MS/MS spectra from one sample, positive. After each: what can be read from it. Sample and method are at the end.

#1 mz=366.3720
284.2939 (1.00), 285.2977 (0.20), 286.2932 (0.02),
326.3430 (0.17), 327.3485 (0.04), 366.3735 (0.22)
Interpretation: The ion is C24H48NO+. A better scan would help confirm this. RT 526 s.

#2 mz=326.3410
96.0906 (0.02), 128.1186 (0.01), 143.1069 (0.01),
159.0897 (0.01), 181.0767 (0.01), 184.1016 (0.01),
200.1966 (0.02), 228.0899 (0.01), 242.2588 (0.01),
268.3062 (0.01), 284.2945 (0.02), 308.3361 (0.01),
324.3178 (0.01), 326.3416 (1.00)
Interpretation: Tentative composition C21H44NO+. A better scan would help confirm this. RT 528 s.

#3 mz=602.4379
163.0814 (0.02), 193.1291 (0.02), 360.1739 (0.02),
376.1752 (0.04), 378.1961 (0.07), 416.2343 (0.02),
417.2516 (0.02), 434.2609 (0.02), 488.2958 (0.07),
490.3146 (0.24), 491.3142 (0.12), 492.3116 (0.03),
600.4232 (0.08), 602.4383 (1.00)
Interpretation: Tentative composition C34H61NNaO6+. RT 529 s.

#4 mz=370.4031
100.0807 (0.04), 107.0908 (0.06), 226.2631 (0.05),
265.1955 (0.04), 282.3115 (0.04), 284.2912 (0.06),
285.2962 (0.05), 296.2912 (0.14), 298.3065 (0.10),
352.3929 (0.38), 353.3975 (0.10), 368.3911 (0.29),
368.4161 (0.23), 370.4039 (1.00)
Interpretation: The ion is C24H52NO+. RT 533 s.

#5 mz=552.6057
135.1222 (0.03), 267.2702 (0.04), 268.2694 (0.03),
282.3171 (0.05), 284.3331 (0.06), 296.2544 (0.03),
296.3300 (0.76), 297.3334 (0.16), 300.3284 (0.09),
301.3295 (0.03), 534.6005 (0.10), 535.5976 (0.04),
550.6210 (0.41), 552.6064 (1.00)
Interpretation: Tentative composition C37H78NO+. RT 534 s.

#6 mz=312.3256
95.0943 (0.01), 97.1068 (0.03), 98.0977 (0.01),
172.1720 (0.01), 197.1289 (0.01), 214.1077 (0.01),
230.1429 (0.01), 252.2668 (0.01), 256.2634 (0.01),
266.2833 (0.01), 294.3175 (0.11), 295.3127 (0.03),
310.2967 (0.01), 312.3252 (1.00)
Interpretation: The ion is C20H42NO+. A better scan would help confirm this. RT 538 s.
Annotated peaks: 98.0977: C6H12N+; 256.2634: C16H34NO+ loss of C4H8; 294.3175: C20H40N+ loss of H2O; 312.3252: C20H42NO+ precursor

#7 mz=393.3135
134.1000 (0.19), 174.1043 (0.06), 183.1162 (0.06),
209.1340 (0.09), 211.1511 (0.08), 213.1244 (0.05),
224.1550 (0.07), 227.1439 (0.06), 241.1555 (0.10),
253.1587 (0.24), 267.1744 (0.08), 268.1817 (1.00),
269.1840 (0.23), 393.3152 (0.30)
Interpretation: Tentative composition C28H41O+. A better scan would help confirm this. RT 538 s.
Chance of each structure: 0.18 Ergosta-4,6,8(14),22-tetraen-3-one, CC(C)C(C)C=CC(C)C1CCC2=C3C=CC4=CC(=O)CCC4(C)C3CCC21C as [M+H]+; 0.15 Ergosterol peroxide, CC(C)C(C)C=CC(C)C1CCC2C1(C)CCC1C23C=CC2(CC(O)CCC12C)OO3 as [M+H-2H2O]+; 0.67 not listed
Annotated peaks: 209.1340: C16H17+ loss of C12H24O; 227.1439: C16H19O+ loss of C12H22; 253.1587: C18H21O+ loss of C10H20; 267.1744: C19H23O+ loss of C9H18; 268.1817: C19H24O+•; 393.3152: C28H41O+ precursor

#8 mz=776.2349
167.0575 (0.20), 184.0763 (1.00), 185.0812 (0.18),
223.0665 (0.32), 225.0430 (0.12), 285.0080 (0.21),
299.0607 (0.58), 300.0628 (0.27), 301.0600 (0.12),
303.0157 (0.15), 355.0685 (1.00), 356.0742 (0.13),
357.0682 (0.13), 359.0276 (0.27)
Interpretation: Reads as siloxane background ion. RT 542 s.

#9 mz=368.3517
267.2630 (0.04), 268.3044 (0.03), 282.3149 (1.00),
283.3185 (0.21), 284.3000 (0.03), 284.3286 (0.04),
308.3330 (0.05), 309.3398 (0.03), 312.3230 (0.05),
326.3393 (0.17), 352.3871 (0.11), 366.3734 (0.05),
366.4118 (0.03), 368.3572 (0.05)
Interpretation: The ion is C23H46NO2+. A better scan would help confirm this. RT 545 s.
Annotated peaks: 282.3149: C19H40N+ loss of C4H6O2; 308.3330: C21H42N+ loss of C2H4O2; 368.3572: C23H46NO2+ precursor

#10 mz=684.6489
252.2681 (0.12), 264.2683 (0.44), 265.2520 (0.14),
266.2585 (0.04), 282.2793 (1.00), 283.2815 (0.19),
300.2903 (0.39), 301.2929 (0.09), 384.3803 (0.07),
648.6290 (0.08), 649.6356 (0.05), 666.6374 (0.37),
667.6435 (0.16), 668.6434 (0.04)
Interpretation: A weak lead: Cer 42:0;O4, C42H85NO5, [M+H]+. RT 548 s.
Annotated peaks: 252.2681: C17H34N+; 264.2683: C18H34N+; 265.2520: C18H33O+; 282.2793: C18H36NO+; 300.2903: C18H38NO2+; 648.6290: C42H82NO3+ loss of 2 H2O

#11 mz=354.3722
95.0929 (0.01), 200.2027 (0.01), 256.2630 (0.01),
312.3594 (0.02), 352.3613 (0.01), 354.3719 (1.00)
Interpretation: Ion C23H48NO+, likely [M+H]+ of C23H47NO; structure open. RT 559 s.

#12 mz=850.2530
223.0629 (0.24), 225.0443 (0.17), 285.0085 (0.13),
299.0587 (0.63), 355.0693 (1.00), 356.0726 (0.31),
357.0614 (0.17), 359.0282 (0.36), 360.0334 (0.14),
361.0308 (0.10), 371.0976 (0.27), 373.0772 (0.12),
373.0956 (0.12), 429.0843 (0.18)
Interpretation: Reads as siloxane background ion. RT 565 s.

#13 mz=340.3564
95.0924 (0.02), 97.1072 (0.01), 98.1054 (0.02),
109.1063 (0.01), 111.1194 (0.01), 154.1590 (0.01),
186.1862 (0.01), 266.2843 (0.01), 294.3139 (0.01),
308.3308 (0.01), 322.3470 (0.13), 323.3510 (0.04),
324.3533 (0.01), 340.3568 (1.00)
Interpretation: Ion C22H46NO+, likely [M+H]+ of C22H45NO; structure open. RT 568 s.
Chance of each structure for C22H45NO [M+H]+: 0.28 2-[[(Z)-icos-11-enyl]amino]ethanol, CCCCCCCCC=CCCCCCCCCCCNCCO; 0.06 3-(nonadec-1-enylamino)propan-1-ol, CCCCCCCCCCCCCCCCCC=CNCCCO; 0.03 CCCCCCCCCCCCCCCCC1CCC(O)C(C)N1 (in silico); 0.63 not listed
Annotated peaks: 154.1590: C10H20N+ loss of C12H26O; 186.1862: C11H24NO+ loss of C11H22; 266.2843: C18H36N+ loss of C4H10O; 308.3308: C21H42N+ loss of CH4O; 322.3470: C22H44N+ loss of H2O; 340.3568: C22H46NO+ precursor

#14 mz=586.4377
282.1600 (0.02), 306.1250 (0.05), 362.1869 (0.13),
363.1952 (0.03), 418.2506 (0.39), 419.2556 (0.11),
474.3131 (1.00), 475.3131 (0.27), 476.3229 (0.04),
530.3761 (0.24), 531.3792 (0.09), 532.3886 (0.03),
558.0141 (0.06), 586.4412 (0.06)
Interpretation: Ion C36H61NO3P+, likely [M+H]+ of C36H60NO3P; structure open. Class: Benzene and substituted derivatives. RT 579 s.
Chance of each structure for C36H60NO3P [M+H]+: 0.11 CCCCN(CCCC)P(=O)(Oc1ccc(C(C)(C)C)cc1C(C)(C)C)Oc1ccc(C(C)(C)C)cc1C(C)(C)C (in silico); 0.03 CC(C)(C)c1cc(C(C)(C)C)c(OP(N)(=O)Oc2c(C(C)(C)C)cc(C(C)(C)C)cc2C(C)(C)C)c(C(C)(C)C)c1 (in silico); 0.86 not listed
Annotated peaks: 306.1250: C16H21NO3P+; 418.2506: C24H37NO3P+ loss of C12H24; 474.3131: C28H45NO3P+ loss of C8H16; 530.3761: C32H53NO3P+ loss of C4H8; 586.4412: C36H61NO3P+ precursor

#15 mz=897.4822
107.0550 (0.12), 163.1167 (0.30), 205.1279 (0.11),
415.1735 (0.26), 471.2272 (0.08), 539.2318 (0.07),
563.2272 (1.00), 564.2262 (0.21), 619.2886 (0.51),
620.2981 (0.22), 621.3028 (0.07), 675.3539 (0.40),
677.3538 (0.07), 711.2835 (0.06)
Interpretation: Tentative composition C53H69O12+. RT 580 s.
Chance of each structure for C53H68O12 [M+H]+: 0.14 CC(C)(C)c1cc(CCC(=O)OCC(COC(=O)CCc2ccc(O)cc2)(COC(=O)CCc2ccc(O)cc2)COC(=O)CCc2cc(C(C)(C)C)c(O)c(C(C)(C)C)c2)ccc1O (in silico); 0.86 not listed
Annotated peaks: 415.1735: C30H23O2+; 471.2272: C23H35O10+; 539.2318: C30H35O9+; 563.2272: C32H35O9+; 564.2262: C28H36O12+•; 619.2886: C36H43O9+; 620.2981: C36H44O9+•; 675.3539: C40H51O9+; 711.2835: C41H43O11+ loss of C12H26O

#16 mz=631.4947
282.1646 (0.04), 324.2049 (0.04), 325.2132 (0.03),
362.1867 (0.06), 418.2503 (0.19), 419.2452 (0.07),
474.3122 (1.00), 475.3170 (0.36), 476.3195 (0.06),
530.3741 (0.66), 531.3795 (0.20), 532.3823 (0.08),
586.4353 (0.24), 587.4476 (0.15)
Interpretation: Tentative composition C37H68NaO6+. A better scan would help confirm this. Some main peaks are unassigned, so the spectrum may be mixed. RT 581 s.

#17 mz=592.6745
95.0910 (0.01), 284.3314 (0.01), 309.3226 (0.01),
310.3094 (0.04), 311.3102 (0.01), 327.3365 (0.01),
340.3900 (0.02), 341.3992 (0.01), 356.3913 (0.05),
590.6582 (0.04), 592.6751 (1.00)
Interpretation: Tentative composition C41H86N+. A better scan would help confirm this. RT 581 s.

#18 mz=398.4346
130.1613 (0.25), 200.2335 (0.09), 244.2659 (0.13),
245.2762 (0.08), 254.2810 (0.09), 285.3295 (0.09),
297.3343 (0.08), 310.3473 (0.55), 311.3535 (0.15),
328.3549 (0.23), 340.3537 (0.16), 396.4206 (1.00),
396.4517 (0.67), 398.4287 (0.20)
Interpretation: Tentative composition C26H56NO+. A better scan would help confirm this. RT 586 s.

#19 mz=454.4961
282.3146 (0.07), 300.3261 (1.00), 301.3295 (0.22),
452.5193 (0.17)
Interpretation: Tentative composition C30H64NO+. RT 587 s.
Annotated peaks: 300.3261: C19H42NO+ loss of C11H22

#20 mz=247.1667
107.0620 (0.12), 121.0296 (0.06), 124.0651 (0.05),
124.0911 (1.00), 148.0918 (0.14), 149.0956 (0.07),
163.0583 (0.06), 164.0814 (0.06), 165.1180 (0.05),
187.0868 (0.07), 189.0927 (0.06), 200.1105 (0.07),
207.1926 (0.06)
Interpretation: The ion is C12H19N6+. A better scan would help confirm this. Some main peaks are unassigned, so the spectrum may be mixed. RT 587 s.

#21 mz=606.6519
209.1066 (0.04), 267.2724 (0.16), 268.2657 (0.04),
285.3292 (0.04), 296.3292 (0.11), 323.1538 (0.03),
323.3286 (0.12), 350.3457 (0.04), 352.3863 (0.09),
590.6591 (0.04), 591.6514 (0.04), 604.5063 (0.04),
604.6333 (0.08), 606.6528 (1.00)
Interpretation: Reads as siloxane background ion. A better scan would help confirm this. RT 600 s.

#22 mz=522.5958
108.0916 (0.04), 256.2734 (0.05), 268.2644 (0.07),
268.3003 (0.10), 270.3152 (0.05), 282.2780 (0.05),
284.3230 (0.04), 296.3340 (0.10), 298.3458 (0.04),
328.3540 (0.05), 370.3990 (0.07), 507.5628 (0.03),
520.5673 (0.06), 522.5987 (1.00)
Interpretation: The ion is C36H76N+. RT 601 s.

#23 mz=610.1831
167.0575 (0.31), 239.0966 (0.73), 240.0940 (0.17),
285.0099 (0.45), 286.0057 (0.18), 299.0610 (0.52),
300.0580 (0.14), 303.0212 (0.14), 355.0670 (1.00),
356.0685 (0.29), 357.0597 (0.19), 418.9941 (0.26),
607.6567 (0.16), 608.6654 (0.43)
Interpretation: Reads as siloxane background ion. A better scan would help confirm this. RT 603 s.

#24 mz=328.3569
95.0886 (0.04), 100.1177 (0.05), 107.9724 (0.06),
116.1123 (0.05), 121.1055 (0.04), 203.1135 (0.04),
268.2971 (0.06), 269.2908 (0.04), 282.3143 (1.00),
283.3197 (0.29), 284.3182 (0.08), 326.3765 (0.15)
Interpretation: Tentative composition C21H46NO+. This spectrum alone may not be enough to confirm it. RT 607 s.

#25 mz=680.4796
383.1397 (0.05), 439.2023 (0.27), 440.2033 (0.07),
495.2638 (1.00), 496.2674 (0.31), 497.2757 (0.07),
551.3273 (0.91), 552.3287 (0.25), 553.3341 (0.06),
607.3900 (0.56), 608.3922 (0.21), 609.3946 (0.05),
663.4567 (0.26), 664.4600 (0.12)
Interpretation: Tentative composition C42H67NO4P+. Class: Organic phosphoric acids and derivatives. RT 613 s.
Annotated peaks: 383.1397: C22H24O4P+; 439.2023: C26H32O4P+; 551.3273: C34H48O4P+ loss of C8H19N; 607.3900: C38H56O4P+ loss of C4H11N; 663.4567: C42H64O4P+ loss of NH3

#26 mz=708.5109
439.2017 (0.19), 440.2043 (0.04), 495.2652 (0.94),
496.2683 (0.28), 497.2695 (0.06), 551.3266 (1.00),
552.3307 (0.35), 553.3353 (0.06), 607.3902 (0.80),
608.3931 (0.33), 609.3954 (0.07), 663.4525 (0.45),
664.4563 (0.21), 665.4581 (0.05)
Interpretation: Candidate ion formulas, none certain: C37H75NO9P+ (87% of fragment height). RT 614 s.

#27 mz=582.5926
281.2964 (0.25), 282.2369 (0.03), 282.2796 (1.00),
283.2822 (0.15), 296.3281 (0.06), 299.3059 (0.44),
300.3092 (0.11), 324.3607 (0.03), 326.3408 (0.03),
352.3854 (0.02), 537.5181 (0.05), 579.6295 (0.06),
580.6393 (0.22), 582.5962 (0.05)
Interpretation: Tentative composition C36H76N3O2+. RT 625 s.
Chance of each structure for C36H72N2O2 [M+NH4]+: 0.48 N-[2-(hexadecanoylamino)ethyl]octadecanamide, CCCCCCCCCCCCCCCCCC(=O)NCCNC(=O)CCCCCCCCCCCCCCC; 0.52 not listed
Annotated peaks: 281.2964: C18H37N2+; 282.2796: C18H36NO+; 299.3059: C18H39N2O+; 582.5962: C36H76N3O2+ precursor

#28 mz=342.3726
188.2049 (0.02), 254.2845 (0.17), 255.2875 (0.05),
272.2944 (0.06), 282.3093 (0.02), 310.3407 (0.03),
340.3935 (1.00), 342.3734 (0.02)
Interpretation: Tentative composition C22H48NO+. This spectrum alone may not be enough to confirm it. Some main peaks are unassigned, so the spectrum may be mixed. RT 631 s.

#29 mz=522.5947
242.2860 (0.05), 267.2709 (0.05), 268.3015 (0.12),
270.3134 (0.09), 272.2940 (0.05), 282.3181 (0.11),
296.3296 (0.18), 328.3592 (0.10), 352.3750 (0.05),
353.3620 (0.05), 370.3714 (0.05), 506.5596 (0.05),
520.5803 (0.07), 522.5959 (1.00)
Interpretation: Tentative composition C36H76N+. RT 632 s.

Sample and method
MS platform: impact
Study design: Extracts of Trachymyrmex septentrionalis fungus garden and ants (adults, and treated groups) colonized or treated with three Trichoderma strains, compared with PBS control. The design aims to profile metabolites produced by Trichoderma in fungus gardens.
Run type: blank
Study: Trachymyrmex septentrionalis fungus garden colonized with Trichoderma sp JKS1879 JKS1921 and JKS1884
Keywords: Fungus garden, Trichoderma
